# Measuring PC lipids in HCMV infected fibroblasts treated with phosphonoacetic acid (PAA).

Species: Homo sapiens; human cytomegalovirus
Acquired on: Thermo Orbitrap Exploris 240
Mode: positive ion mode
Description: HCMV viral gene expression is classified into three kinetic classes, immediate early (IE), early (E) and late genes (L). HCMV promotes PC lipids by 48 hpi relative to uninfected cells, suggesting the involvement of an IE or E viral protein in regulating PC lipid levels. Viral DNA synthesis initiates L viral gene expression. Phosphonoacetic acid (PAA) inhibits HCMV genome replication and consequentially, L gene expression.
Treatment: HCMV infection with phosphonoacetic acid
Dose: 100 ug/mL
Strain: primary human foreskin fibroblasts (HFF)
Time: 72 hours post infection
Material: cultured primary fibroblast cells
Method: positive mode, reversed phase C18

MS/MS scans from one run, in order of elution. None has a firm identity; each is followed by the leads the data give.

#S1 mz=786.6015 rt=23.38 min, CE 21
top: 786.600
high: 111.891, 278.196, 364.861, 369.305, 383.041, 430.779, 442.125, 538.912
Best ion formula, uncertain: C44H85NO8P+. This scan alone may not settle the call. Some main peaks are unassigned, so the spectrum may be mixed.

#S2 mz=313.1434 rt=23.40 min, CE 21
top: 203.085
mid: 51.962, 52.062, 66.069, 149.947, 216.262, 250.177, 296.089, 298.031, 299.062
Best ion formula, uncertain: C19H21O4+.

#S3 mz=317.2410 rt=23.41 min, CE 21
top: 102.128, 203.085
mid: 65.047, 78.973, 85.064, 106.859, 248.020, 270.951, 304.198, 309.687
No formula scored well. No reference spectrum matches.

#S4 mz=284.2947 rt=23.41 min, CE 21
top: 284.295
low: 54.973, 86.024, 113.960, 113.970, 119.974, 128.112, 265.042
Best ion formula, uncertain: C18H38NO+.

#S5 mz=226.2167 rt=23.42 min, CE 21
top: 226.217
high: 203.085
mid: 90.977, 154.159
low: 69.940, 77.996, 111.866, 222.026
Best ion formula, uncertain: C14H28NO+. This scan alone may not settle the call.

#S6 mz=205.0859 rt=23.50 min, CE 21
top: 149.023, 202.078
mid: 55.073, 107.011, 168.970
Best ion formula, uncertain: C12H13O3+.

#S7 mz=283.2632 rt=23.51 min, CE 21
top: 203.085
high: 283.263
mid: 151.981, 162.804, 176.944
Best ion formula, uncertain: C18H35O2+. Some main peaks are unassigned, so the spectrum may be mixed.

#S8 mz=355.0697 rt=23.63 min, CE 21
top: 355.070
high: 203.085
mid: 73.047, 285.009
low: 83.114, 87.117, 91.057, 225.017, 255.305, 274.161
Reads as siloxane background ion.

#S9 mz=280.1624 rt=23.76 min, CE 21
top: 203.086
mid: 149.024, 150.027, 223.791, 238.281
Best ion formula, uncertain: C16H23O4+. The selected precursor is its M+1 isotope peak.

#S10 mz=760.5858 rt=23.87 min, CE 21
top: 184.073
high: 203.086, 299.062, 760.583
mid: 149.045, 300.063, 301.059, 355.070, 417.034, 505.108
No formula scored well. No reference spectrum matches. The spectrum may be mixed.

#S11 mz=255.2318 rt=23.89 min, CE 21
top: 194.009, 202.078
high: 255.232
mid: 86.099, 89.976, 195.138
Best ion formula, uncertain: C16H31O2+. Some main peaks are unassigned, so the spectrum may be mixed.

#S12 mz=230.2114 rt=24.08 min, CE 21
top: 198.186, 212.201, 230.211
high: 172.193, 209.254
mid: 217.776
Ion C13H28NO2+, likely [M+H]+ of C13H27NO2; structure open.
Peak assignments: m/z 198.186 C12H24NO+ | m/z 212.201 C13H26NO+ | m/z 230.211 C13H28NO2+ precursor

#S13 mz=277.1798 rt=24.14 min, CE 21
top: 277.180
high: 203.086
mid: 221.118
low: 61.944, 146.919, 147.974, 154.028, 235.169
Best ion formula, uncertain: C17H25O3+.

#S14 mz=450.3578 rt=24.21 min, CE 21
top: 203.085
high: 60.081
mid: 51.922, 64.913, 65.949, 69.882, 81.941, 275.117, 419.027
Best ion formula, uncertain: C27H48NO4+.

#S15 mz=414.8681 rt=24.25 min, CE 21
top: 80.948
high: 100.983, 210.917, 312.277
Reads as inorganic or metal-containing ion. The spectrum may be mixed.

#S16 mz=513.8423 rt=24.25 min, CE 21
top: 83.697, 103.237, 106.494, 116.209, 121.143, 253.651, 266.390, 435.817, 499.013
Reads as inorganic or metal-containing ion. This scan alone may not settle the call.

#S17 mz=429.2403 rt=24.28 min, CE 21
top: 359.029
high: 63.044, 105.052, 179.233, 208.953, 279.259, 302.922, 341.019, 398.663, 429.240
Reads as siloxane background ion. This scan alone may not settle the call.

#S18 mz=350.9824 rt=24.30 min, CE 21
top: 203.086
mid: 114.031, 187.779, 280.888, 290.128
Reads as inorganic or metal-containing ion. This scan alone may not settle the call. The spectrum may be mixed.

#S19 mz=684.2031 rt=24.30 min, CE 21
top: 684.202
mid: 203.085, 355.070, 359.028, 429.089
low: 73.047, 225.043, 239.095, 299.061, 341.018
Reads as siloxane background ion.

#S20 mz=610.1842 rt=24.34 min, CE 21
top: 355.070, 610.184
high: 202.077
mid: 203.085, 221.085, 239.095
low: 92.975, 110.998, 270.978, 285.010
Reads as siloxane background ion.

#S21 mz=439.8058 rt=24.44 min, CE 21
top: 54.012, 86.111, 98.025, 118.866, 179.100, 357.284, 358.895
Reads as inorganic or metal-containing ion. This scan alone may not settle the call.

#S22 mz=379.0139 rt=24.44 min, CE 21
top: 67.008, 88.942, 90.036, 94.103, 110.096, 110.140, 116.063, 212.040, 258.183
Reads as inorganic or metal-containing ion. This scan alone may not settle the call.

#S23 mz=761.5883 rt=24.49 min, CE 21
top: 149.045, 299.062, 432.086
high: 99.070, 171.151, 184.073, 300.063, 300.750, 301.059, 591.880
Best ion formula, uncertain: C42H83NO8P+. The selected precursor is its M+1 isotope peak.

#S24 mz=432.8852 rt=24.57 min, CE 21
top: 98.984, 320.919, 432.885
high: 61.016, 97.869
Reads as inorganic or metal-containing ion.

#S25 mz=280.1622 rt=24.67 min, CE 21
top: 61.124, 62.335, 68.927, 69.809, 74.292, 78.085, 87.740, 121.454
Best ion formula, uncertain: C16H23O4+. The selected precursor is its M+1 isotope peak.

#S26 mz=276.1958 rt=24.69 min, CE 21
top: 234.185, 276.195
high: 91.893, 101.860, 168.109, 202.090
Best ion formula, uncertain: C17H26NO2+. Some main peaks are unassigned, so the spectrum may be mixed.

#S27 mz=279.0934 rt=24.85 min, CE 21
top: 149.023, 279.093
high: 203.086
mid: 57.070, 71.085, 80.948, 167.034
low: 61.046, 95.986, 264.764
Best ion formula, uncertain: C18H16OP+. This spectrum alone may not be enough to confirm it. The spectrum may be mixed.

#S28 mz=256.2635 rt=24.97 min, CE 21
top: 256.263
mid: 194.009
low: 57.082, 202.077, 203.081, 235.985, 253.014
Best ion formula, uncertain: C16H34NO+. This ion alone may not settle the call.

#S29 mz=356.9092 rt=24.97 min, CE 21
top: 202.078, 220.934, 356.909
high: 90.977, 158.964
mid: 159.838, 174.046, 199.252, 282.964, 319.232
Reads as inorganic or metal-containing ion.

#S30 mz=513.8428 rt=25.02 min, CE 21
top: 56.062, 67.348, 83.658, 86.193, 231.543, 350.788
Reads as inorganic or metal-containing ion. This scan alone may not settle the call.
